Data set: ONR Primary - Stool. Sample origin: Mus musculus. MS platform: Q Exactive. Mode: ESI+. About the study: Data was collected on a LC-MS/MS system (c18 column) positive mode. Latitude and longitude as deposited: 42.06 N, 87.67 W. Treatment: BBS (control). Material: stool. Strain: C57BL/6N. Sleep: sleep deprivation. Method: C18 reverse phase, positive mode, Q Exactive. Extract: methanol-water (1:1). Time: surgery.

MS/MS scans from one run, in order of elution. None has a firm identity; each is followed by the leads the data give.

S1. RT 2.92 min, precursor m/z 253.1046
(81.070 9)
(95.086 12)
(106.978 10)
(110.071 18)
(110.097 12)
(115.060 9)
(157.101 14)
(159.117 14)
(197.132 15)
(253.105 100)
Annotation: Tentative composition C11H18NaO5+. This ion alone may not settle the call.

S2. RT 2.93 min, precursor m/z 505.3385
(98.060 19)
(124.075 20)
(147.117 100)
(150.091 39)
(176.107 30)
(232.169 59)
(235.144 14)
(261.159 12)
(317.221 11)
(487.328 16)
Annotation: Candidate ion formulas, none certain: C27H45N4O5+ (score 0.34, explains 98%). Neutral losses: H2O to 487.328. Low-mass fragments fit 150.091 C9H12NO+, 147.117 C11H15+, 124.075 C7H10NO+, 98.060 C5H8NO+.

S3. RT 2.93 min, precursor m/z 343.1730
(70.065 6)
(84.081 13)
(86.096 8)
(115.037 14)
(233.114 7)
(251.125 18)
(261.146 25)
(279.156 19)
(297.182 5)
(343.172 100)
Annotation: Low-mass fragments fit 86.096 C5H12N+, 84.081 C5H10N+, 70.065 C4H8N+. Commonly read as 86.096 (leucine or isoleucine immonium), 84.081 (lysine or pipecolate immonium), 70.065 (proline immonium), though other structures fit.

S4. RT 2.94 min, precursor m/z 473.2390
(70.065 11) (C4H8N+)
(72.081 25) (C4H10N+)
(84.081 10) (C5H10N+)
(86.096 27) (C5H12N+)
(114.102 22) (C5H12N3+)
(115.087 20) (C5H11N2O+)
(130.086 7) (C6H12NO2+)
(368.186 11) (C22H26NO4+)
(438.202 10) (C24H28N3O5+)
(473.238 100) (precursor)
Annotation: Tentative composition C24H33N4O6+. A better scan would help confirm this.

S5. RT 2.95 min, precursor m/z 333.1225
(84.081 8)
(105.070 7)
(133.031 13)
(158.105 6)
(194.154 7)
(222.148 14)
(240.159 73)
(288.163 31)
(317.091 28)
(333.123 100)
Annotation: Tentative composition C20H17N2O3+. A better scan would help confirm this. Some main peaks are unassigned, so the spectrum may be mixed.

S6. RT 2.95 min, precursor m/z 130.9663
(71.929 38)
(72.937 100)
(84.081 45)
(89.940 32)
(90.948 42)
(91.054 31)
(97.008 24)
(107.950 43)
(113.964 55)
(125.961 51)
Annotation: Likely inorganic or metal-containing ion.

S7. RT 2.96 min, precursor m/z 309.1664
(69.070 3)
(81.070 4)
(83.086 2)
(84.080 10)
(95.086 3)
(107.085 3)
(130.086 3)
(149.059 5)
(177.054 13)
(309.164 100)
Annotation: Low-mass fragments fit 130.086 C6H12NO2+, 107.085 C8H11+, 95.086 C7H11+, 84.080 C5H10N+, 83.086 C6H11+, 81.070 C6H9+, 69.070 C5H9+. Commonly read as 84.080 (lysine or pipecolate immonium), though other structures fit.

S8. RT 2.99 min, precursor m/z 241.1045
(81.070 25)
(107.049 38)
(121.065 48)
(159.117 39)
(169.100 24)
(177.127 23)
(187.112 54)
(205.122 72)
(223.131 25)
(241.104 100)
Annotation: Tentative composition C10H18NaO5+. This ion alone may not settle the call.

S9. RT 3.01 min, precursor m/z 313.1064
(149.060 100) (C9H9O2+)
(165.055 11) (C9H9O3+)
(295.096 6) (C18H15O4+)
(295.205 5)
(313.106 20) (precursor)
Annotation: Ion C18H17O5+, likely [M+H]+ of C18H16O5; structure open.

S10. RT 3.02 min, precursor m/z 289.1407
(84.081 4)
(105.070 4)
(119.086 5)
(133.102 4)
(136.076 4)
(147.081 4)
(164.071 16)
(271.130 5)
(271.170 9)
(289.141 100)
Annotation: Neutral losses: H2O to 271.130. Low-mass fragments fit 136.076 C8H10NO+, 133.102 C10H13+, 119.086 C9H11+, 105.070 C8H9+, 84.081 C5H10N+. Commonly read as 136.076 (tyrosine immonium), 84.081 (lysine or pipecolate immonium), though other structures fit.

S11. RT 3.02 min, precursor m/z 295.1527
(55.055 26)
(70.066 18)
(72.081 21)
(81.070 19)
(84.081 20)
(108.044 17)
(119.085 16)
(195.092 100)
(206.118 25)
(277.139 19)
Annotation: Candidate ion formulas, none certain: C15H20N4NaO+ (score 0.09, explains 67%). Low-mass fragments fit 119.085 C9H11+, 108.044 C6H6NO+, 84.081 C5H10N+, 81.070 C6H9+, 72.081 C4H10N+, 70.066 C4H8N+, 55.055 C4H7+. Commonly read as 84.081 (lysine or pipecolate immonium), 70.066 (proline immonium), though other structures fit.

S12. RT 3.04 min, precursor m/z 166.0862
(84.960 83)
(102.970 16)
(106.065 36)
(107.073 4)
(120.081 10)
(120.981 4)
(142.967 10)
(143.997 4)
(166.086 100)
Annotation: Ion C9H12NO2+, likely [M+H]+ of C9H11NO2; structure open.

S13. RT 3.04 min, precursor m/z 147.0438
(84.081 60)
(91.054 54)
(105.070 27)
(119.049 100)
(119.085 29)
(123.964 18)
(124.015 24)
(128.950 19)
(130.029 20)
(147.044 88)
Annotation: Neutral losses: CO to 119.049. Low-mass fragments fit 91.054 C7H7+, 84.081 C5H10N+. Commonly read as 91.054 (benzyl or tropylium), 84.081 (lysine or pipecolate immonium), though other structures fit.

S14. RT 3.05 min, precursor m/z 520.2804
(107.049 18) (C7H7O+)
(112.112 14) (C7H14N+)
(149.060 9) (C9H9O2+)
(206.117 100) (C12H16NO2+)
(220.133 19) (C13H18NO2+)
(277.190 13) (C16H25N2O2+)
(425.243 21) (C25H33N2O4+)
(520.280 35) (precursor)
Annotation: Tentative composition C30H38N3O5+. A better scan would help confirm this.

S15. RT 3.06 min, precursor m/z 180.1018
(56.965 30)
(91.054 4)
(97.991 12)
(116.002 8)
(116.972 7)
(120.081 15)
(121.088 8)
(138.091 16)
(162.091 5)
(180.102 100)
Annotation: Ion formula C10H14NO2+; adduct and structure open. Possibly formed in the source.

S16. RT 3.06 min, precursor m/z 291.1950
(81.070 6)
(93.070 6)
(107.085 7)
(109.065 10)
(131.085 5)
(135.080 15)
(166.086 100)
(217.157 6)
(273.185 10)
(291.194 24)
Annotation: Ion formula C18H27O3+; adduct and structure open. Some main peaks are unassigned, so the spectrum may be mixed.

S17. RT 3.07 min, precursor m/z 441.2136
(72.081 8) (C4H10N+)
(97.076 19) (C5H9N2+)
(98.060 62) (C5H8NO+)
(114.102 11) (C5H12N3+)
(115.086 13) (C5H11N2O+)
(157.108 23) (C6H13N4O+)
(225.091 37) (C15H13O2+)
(267.101 24) (C17H15O3+)
(285.112 16) (C17H17O4+)
(441.211 100) (precursor)
Annotation: Ion C23H29N4O5+, likely [M+H]+ of C23H28N4O5; structure open.
Chance of each structure for C23H28N4O5 [M+H]+: N=C(N)NCCCCNC(=O)C1c2cc(CCC(=O)O)ccc2OC1c1ccc(O)cc1 (in silico) (13%); N=C(N)NCCCCNC(=O)C1C(c2ccc(O)cc2)C(C(=O)O)C1c1ccc(O)cc1 (in silico) (3%); something else (84%)

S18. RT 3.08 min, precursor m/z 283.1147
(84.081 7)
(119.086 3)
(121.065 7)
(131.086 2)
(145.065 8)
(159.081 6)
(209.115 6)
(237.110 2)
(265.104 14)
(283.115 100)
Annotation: Neutral losses: H2O to 265.104, CH2O2 to 237.110, C2H2O3 to 209.115. Low-mass fragments fit 131.086 C10H11+, 121.065 C8H9O+, 119.086 C9H11+, 84.081 C5H10N+. Commonly read as 84.081 (lysine or pipecolate immonium), though other structures fit.

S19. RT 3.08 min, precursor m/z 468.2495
(72.081 33) (C4H10N+)
(140.070 20) (C7H10NO2+)
(147.044 45) (C9H7O2+)
(177.054 100) (C10H9O3+)
(204.102 53) (C12H14NO2+)
(234.112 43) (C13H16NO3+)
(292.201 29) (C16H26N3O2+)
(322.212 37) (C17H28N3O3+)
(327.133 46) (C18H19N2O4+)
(468.252 36) (precursor)
Annotation: [M+H]+ of C26H33N3O5; a weak lead is COc1cc(C=CC(=O)NCCCCNCCCNC(=O)C=Cc2ccc(O)cc2)ccc1O or something close to it.
Chance of each structure for C26H33N3O5 [M+H]+: COc1cc(C=CC(=O)NCCCN(CCCCN)C(=O)C=Cc2ccc(O)cc2)ccc1O (22%); COc1cc(C=CC(=O)N(CCCCN)CCCNC(=O)C=Cc2ccc(O)cc2)ccc1O (21%); COc1cc(C=CC(=O)N(CCCN)CCCCNC(=O)C=Cc2ccc(O)cc2)ccc1O (5%); COc1cc(C=CC(=O)NCCCCNCCCNC(=O)C=Cc2ccc(O)cc2)ccc1O (3%); something else (49%)

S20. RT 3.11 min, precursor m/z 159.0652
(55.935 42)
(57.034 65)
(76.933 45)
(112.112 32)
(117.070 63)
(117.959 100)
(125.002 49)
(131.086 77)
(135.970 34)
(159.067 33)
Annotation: Tentative composition C7H11O4+. A better scan would help confirm this.

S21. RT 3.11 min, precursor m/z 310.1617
(81.070 10) (C6H9+)
(83.085 8) (C6H11+)
(99.081 9) (C6H11O+)
(109.065 8) (C7H9O+)
(126.091 17) (C7H12NO+)
(166.087 5) (C9H12NO2+)
(228.048 6)
(291.167 6)
(292.150 25)
(310.162 100) (precursor)
Annotation: Ion C14H25NNaO5+, likely [M+Na]+ of C14H25NO5; structure open. This ion alone may not settle the call.

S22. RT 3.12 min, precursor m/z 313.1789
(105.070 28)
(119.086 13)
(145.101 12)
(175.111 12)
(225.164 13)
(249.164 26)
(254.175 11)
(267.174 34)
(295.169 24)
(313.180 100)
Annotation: Neutral losses: H2O to 295.169, CH2O2 to 267.174, CH2O2 + H2O to 249.164. Low-mass fragments fit 145.101 C11H13+, 119.086 C9H11+, 105.070 C8H9+.

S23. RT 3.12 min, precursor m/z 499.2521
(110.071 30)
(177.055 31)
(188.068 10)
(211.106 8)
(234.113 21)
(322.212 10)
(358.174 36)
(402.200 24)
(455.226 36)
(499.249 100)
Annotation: Low-mass fragments fit 110.071 C5H8N3+. Commonly read as 110.071 (histidine immonium), though other structures fit.

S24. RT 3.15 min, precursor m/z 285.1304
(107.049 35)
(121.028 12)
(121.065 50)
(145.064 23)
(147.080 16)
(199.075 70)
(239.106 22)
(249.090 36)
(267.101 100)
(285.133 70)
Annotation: Probably not a sample metabolite as such: calcium adduct ion, CaC12H25N2OS+.

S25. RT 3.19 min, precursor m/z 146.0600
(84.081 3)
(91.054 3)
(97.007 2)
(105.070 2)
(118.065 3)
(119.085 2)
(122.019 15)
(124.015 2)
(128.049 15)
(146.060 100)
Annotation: Ion formula C9H8NO+; adduct and structure open.

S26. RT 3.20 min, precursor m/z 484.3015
(69.982 5)
(70.065 9) (C4H8N+)
(84.081 6) (C5H10N+)
(110.071 80) (C5H8N3+)
(156.077 64) (C6H10N3O2+)
(334.069 5)
(354.203 8)
(438.298 11)
(484.301 100) (precursor)
Annotation: Ion C24H42N3O7+, likely [M+H]+ of C24H41N3O7; structure open. Likely class: Carboxylic acids and derivatives.
Chance of each structure for C24H41N3O7 [M+H]+: CC(CCCCCCCCCC(=O)NC(Cc1cnc[nH]1)C(=O)O)OC1OC(C)C(O)CC1O (in silico) (11%); something else (89%)

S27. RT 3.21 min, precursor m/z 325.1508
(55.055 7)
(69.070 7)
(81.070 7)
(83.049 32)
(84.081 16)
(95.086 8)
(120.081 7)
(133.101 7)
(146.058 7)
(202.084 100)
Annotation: Low-mass fragments fit 133.101 C10H13+, 120.081 C8H10N+, 95.086 C7H11+, 84.081 C5H10N+, 83.049 C5H7O+, 81.070 C6H9+, 69.070 C5H9+, 55.055 C4H7+. Commonly read as 84.081 (lysine or pipecolate immonium), though other structures fit.

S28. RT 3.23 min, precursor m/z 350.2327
(81.070 4) (C6H9+)
(84.081 14) (C5H10N+)
(121.101 4) (C9H13+)
(162.091 4) (C10H12NO+)
(193.123 4) (C12H17O2+)
(288.197 13) (C18H26NO2+)
(289.179 4) (C18H25O3+)
(300.855 4)
(333.207 11) (C20H29O4+)
(350.234 100) (precursor)
Annotation: Tentative composition C20H32NO4+.

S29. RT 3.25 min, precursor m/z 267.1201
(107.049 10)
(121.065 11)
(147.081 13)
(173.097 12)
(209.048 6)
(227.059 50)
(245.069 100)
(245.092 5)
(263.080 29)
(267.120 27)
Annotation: Ion formula C12H20NaO5+; adduct and structure open. This ion alone may not settle the call. Some main peaks are unassigned, so the spectrum may be mixed.

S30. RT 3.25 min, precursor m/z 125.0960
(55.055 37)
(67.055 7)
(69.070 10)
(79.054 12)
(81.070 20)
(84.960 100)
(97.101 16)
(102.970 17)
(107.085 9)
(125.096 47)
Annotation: Tentative composition C8H13O+. Possibly formed in the source.

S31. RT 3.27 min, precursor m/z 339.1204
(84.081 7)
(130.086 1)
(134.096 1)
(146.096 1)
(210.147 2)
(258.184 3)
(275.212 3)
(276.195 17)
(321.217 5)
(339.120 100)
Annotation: Low-mass fragments fit 146.096 C10H12N+, 134.096 C9H12N+, 130.086 C6H12NO2+, 84.081 C5H10N+. Commonly read as 84.081 (lysine or pipecolate immonium), though other structures fit.

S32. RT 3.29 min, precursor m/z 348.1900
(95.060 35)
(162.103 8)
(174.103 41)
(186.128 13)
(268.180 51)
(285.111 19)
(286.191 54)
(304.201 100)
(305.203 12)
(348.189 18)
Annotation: Candidate ion formulas, none certain: C18H26N3O4+ (score 0.23, explains 80%). Neutral losses: CO2 to 304.201. Low-mass fragments fit 95.060 C5H7N2+.

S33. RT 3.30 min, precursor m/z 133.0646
(72.937 11)
(79.054 7) (C6H7+)
(86.097 7)
(90.948 6)
(91.054 25) (C7H7+)
(105.070 90) (C8H9+)
(131.085 9)
(133.065 100) (precursor)
Annotation: Ion formula C9H9O+; adduct and structure open. A better scan would help confirm this.
Chance of each structure: indan-2-one, O=C1Cc2ccccc2C1 as [M+H]+ (5%); Phenylacetylcarbinol, CC(=O)C(O)c1ccccc1 as [M+H-H2O]+ (5%); something else (90%)

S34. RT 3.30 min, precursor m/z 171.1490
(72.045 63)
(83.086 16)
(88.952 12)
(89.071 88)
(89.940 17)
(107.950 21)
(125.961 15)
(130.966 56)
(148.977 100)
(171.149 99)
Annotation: Tentative composition C9H19N2O+.
